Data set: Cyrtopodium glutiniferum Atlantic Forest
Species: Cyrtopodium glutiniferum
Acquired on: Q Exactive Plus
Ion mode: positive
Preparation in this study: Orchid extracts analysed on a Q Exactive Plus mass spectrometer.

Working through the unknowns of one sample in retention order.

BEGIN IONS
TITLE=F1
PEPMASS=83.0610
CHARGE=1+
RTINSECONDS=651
53.0031 1
55.0186 1
55.0552 13
56.0504 19 C3H6N+ (HCN lost)
67.0550 1
68.0329 1
83.0611 100 precursor
END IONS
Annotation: Ion formula probably C4H7N2+.
Possible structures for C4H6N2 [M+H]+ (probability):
Fomepizole, Cc1cn[nH]c1 9%
4-methylimidazole, Cc1cnc[nH]1 7%
1-Methylimidazole, Cn1ccnc1 5%
2-Methylimidazole, Cc1ncc[nH]1 4%
not listed 75%

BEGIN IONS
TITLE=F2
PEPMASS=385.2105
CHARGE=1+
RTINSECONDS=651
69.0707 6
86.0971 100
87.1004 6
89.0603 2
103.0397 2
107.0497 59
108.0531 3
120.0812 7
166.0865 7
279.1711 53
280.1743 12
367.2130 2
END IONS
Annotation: Low-mass fragments fit 120.0812 C8H10N+, 107.0497 C7H7O+, 86.0971 C5H12N+, 69.0707 C5H9+. Commonly read as 86.0971 (leucine or isoleucine immonium), though other structures fit. Formula: undetermined. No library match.

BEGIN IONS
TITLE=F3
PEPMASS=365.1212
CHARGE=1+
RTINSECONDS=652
69.0707 4 C5H9+
71.0498 4 C4H7O+
71.0864 3 C5H11+
81.0341 4 C5H5O+
81.0705 4 C6H9+
85.0290 10 C4H5O2+
85.0656 3 C5H9O+
86.0969 4
95.0861 3 C7H11+
97.0290 3 C5H5O2+
99.0809 3 C6H11O+
105.0188 3 C3H5O4+
105.0703 4 C8H9+
107.0494 12 C7H7O+
121.0649 9 C8H9O+
133.1016 3 C10H13+
137.0601 3 C8H9O2+
138.0556 3
141.1278 49 C9H17O+
169.1227 48 C10H17O2+ (C6H5NaO6 lost)
187.1336 13 C10H19O3+ (C6H3NaO5 lost)
365.1210 100 precursor
END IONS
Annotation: Ion formula probably C16H22NaO8+. A better scan would help confirm this.

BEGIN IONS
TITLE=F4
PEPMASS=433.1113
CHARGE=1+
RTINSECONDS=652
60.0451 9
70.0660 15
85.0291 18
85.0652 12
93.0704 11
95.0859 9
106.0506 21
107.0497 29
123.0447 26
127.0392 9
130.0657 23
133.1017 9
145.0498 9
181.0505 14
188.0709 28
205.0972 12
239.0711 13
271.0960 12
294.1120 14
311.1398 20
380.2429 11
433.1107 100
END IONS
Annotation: Low-mass fragments fit 133.1017 C10H13+, 130.0657 C9H8N+, 127.0392 C6H7O3+, 123.0447 C7H7O2+, 107.0497 C7H7O+, 106.0506 C3H8NO3+, 95.0859 C7H11+, 93.0704 C7H9+, 85.0652 C5H9O+, 85.0291 C4H5O2+, 70.0660 C4H8N+, 60.0451 C2H6NO+. Commonly read as 130.0657 (indole methylene), 70.0660 (proline immonium), though other structures fit. Formula: undetermined. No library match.

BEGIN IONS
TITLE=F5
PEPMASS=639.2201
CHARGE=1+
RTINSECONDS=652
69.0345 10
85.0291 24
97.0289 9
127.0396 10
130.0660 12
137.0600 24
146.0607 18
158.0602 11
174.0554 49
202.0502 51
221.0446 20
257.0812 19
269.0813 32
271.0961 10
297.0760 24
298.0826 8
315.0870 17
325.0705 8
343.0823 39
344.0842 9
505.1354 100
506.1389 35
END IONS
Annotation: Low-mass fragments fit 130.0660 C9H8N+, 127.0396 C6H7O3+, 97.0289 C5H5O2+, 85.0291 C4H5O2+. Formula: undetermined. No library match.

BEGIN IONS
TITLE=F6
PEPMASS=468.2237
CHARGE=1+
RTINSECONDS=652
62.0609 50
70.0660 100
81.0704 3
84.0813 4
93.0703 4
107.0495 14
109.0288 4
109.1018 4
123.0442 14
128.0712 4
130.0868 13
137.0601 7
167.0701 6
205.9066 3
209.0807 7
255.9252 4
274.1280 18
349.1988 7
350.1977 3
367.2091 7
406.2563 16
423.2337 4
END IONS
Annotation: Low-mass fragments fit 130.0868 C6H12NO2+, 123.0442 C7H7O2+, 107.0495 C7H7O+, 70.0660 C4H8N+. Commonly read as 70.0660 (proline immonium), though other structures fit. Formula: undetermined. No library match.

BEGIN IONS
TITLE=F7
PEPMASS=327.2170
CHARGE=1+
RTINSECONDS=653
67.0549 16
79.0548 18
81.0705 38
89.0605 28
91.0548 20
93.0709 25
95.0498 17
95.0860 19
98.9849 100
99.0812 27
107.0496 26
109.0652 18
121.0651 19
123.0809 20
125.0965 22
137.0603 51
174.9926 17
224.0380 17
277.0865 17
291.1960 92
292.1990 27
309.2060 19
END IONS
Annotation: Losses from the precursor: 2 H2O to 291.1960. Low-mass fragments fit 125.0965 C8H13O+, 123.0809 C8H11O+, 121.0651 C8H9O+, 109.0652 C7H9O+, 107.0496 C7H7O+, 99.0812 C6H11O+, 95.0860 C7H11+, 95.0498 C6H7O+, 91.0548 C7H7+, 89.0605 C4H9O2+, 81.0705 C6H9+, 79.0548 C6H7+, 67.0549 C5H7+. Commonly read as 91.0548 (benzyl or tropylium), 89.0605 (polyethylene glycol unit), though other structures fit. Formula: undetermined. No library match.

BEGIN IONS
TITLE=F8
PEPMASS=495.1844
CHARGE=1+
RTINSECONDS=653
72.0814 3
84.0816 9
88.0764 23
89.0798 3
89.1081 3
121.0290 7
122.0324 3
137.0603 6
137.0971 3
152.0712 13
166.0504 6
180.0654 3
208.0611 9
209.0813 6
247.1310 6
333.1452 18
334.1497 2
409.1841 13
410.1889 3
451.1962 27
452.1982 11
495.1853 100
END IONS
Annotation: Losses from the precursor: CO2 to 451.1962, C3H2O3 to 409.1841. Low-mass fragments fit 166.0504 C8H8NO3+, 152.0712 C8H10NO2+, 137.0971 C9H13O+, 89.1081 C4H13N2+, 88.0764 C4H10NO+, 84.0816 C5H10N+, 72.0814 C4H10N+. Commonly read as 84.0816 (lysine or pipecolate immonium), though other structures fit. Formula: undetermined. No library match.

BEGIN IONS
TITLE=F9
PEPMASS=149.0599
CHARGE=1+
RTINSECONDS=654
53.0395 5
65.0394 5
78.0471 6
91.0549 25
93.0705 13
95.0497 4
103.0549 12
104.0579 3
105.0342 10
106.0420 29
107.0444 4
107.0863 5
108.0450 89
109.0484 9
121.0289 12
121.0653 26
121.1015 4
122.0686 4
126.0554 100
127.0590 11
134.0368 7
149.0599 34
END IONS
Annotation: The ion is C9H9O2+.

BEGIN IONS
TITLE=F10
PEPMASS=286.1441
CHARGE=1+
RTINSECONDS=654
91.0549 2
93.0705 6 C7H9+ (C10H11NO3 lost)
103.0548 3
107.0497 27 C7H7O+ hydroxybenzyl
108.0532 2
121.0653 100 C8H9O+ (piece *CCc1ccc(O)cc1)
122.0686 12
125.0599 1
138.0917 27 C8H12NO+ (piece *NCCc1ccc(O)cc1)
139.0951 3
269.1379 1
286.1442 23 precursor
END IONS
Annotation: [M+H]+ of C17H19NO3, probably 3-(4-hydroxyphenyl)-N-[2-(4-hydroxyphenyl)ethyl]propanamide, O=C(CCc1ccc(O)cc1)NCCc1ccc(O)cc1.
Possible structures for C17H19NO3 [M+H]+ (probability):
3-(4-hydroxyphenyl)-N-[2-(4-hydroxyphenyl)ethyl]propanamide, O=C(CCc1ccc(O)cc1)NCCc1ccc(O)cc1 72%
not listed 28%

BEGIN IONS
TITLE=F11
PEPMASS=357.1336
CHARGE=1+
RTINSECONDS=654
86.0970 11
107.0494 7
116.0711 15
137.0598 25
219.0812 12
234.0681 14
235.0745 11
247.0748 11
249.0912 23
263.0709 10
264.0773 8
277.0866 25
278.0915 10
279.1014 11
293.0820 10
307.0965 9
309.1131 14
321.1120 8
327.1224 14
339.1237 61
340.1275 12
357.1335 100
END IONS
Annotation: Losses from the precursor: H2O to 339.1237. Low-mass fragments fit 116.0711 C5H10NO2+, 107.0494 C7H7O+, 86.0970 C5H12N+. Commonly read as 86.0970 (leucine or isoleucine immonium), though other structures fit. Formula: undetermined. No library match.

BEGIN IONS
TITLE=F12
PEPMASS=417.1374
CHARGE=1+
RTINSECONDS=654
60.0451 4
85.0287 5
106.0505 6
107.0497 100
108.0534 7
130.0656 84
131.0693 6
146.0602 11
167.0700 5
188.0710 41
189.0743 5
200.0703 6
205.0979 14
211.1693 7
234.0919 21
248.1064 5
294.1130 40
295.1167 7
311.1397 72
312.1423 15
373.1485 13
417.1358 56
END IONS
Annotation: Losses from the precursor: CO2 to 373.1485. Low-mass fragments fit 130.0656 C9H8N+, 107.0497 C7H7O+, 106.0505 C3H8NO3+. Commonly read as 130.0656 (indole methylene), though other structures fit. Formula: undetermined. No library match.

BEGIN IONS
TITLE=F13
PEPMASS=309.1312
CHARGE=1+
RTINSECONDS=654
67.0549 6 C5H7+
69.0706 5 C5H9+
79.0549 6 C6H7+
81.0705 8 C6H9+
85.0654 5 C5H9O+
91.0549 6 C7H7+
93.0705 9 C7H9+
95.0862 9 C7H11+
105.0703 4 C8H9+
107.0861 4 C8H11+
109.0649 5 C7H9O+
119.0860 5 C9H11+ (C5H11NaO6 lost)
123.0812 10 C8H11O+ (C6H11NaO5 lost)
125.0965 6 C8H13O+ (C6H9NaO5 lost)
131.0857 4 C10H11+ (C4H11NaO6 lost)
221.1156 4 C11H18NaO3+ (C3H4O3 lost)
227.0593 5
245.0699 23
263.0811 13
273.1850 6
291.1947 18
309.1310 100 precursor
END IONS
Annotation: Likely formula C14H22O6 ([M+Na]+, ion C14H22NaO6+).

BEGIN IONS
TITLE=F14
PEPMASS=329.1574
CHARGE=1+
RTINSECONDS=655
67.0552 4 C5H7+
69.0706 4 C5H9+
81.0707 5 C6H9+
88.0402 6
91.0548 3 C7H7+
93.0705 6 C7H9+
95.0862 4 C7H11+
98.9848 37
106.0506 4
107.0498 3 C7H7O+
107.0859 3 C8H11+
121.0653 40 C8H9O+
125.0964 3 C8H13O+
137.0597 3 C8H9O2+ (C6H17NaO5 lost)
151.0393 8 C8H7O3+ (C6H19NaO4 lost)
164.0709 17
167.0707 5 C9H11O3+ (C5H15NaO4 lost)
174.9926 6
275.2016 3
293.2111 4
315.0874 3
329.1578 100 precursor
END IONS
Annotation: Ion formula probably C14H26NaO7+.

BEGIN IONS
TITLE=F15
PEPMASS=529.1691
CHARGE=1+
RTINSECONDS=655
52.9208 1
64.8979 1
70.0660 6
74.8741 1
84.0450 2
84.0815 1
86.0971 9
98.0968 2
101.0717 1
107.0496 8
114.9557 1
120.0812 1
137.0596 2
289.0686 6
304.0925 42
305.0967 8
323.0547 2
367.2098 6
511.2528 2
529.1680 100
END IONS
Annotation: Low-mass fragments fit 107.0496 C7H7O+, 86.0971 C5H12N+, 70.0660 C4H8N+. Commonly read as 86.0971 (leucine or isoleucine immonium), though other structures fit. Formula: undetermined. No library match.

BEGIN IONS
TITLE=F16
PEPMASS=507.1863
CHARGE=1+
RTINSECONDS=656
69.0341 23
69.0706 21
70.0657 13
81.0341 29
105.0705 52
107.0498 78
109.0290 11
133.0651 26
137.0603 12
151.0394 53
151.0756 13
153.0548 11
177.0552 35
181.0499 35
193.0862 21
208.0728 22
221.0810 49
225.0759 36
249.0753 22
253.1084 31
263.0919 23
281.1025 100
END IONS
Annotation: Low-mass fragments fit 151.0394 C8H7O3+, 133.0651 C9H9O+, 109.0290 C6H5O2+, 107.0498 C7H7O+, 105.0705 C8H9+, 81.0341 C5H5O+, 70.0657 C4H8N+, 69.0706 C5H9+, 69.0341 C4H5O+. Formula: undetermined. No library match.

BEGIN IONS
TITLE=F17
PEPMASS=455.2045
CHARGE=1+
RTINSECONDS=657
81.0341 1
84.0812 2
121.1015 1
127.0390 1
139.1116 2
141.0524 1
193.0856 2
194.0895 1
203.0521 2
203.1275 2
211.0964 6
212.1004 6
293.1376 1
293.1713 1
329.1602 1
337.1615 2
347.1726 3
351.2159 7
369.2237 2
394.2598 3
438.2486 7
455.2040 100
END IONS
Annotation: Low-mass fragments fit 121.1015 C9H13+, 84.0812 C5H10N+, 81.0341 C5H5O+. Commonly read as 84.0812 (lysine or pipecolate immonium), though other structures fit. Formula: undetermined. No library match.

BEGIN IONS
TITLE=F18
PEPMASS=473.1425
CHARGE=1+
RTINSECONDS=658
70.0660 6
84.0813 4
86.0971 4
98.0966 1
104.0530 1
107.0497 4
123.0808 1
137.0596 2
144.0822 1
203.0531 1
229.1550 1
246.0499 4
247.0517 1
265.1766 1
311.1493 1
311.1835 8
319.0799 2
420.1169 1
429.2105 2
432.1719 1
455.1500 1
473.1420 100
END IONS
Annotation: Low-mass fragments fit 123.0808 C8H11O+, 107.0497 C7H7O+, 98.0966 C6H12N+, 86.0971 C5H12N+, 84.0813 C5H10N+. Commonly read as 86.0971 (leucine or isoleucine immonium), 84.0813 (lysine or pipecolate immonium), though other structures fit. Formula: undetermined. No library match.

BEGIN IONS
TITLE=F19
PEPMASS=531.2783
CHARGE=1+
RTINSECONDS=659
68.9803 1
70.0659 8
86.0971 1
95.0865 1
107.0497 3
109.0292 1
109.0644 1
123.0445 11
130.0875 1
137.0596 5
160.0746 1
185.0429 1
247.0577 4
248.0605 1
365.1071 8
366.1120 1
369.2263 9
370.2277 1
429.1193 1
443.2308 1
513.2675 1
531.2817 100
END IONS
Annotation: Losses from the precursor: C6H10O5 to 369.2263. Low-mass fragments fit 123.0445 C7H7O2+, 109.0292 C6H5O2+, 107.0497 C7H7O+, 86.0971 C5H12N+, 70.0659 C4H8N+. Commonly read as 70.0659 (proline immonium), though other structures fit. Formula: undetermined. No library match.

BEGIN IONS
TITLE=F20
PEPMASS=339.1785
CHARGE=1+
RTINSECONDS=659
69.0342 3 C4H5O+
81.0341 3 C5H5O+
81.0705 4 C6H9+
85.0290 4 C4H5O2+
96.0814 3
107.0494 7 C7H7O+
109.0651 4 C7H9O+
114.0919 4
137.0597 9 C8H9O2+
145.0286 13 C9H5O2+ (C7H23NaO4 lost)
177.0551 37 C10H9O3+ (C6H19NaO3 lost)
178.0589 4
209.1650 4
227.1753 3
247.0771 3
264.0786 3
308.1023 3
311.1283 10
322.1055 4
322.2040 3
322.2482 11
339.1782 100 precursor
END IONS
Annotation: Ion formula probably C16H28NaO6+. This spectrum alone may not be enough to confirm it.

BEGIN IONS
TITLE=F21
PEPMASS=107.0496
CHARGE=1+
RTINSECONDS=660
53.0395 2 C4H5+ (C3H2O lost)
55.0186 1 C3H3O+ (C4H4 lost)
68.0138 1
77.0394 1 C6H5+ (CH2O lost)
79.0550 7 C6H7+ (CO lost)
80.0502 10
81.0342 3 C5H5O+ (C2H2 lost)
91.0548 1
95.0499 3
96.0451 1
107.0497 100 precursor
END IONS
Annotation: The ion is C7H7O+.

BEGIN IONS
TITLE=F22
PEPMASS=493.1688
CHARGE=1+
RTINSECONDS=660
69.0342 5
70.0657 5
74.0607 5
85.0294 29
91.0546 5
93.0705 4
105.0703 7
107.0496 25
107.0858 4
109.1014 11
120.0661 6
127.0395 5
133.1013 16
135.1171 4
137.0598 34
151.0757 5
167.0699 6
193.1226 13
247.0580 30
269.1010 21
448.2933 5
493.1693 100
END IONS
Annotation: Low-mass fragments fit 135.1171 C10H15+, 127.0395 C6H7O3+, 120.0661 C4H10NO3+, 109.1014 C8H13+, 107.0858 C8H11+, 107.0496 C7H7O+, 105.0703 C8H9+, 93.0705 C7H9+, 91.0546 C7H7+, 74.0607 C3H8NO+, 70.0657 C4H8N+, 69.0342 C4H5O+. Commonly read as 91.0546 (benzyl or tropylium), 70.0657 (proline immonium), though other structures fit. Formula: undetermined. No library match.
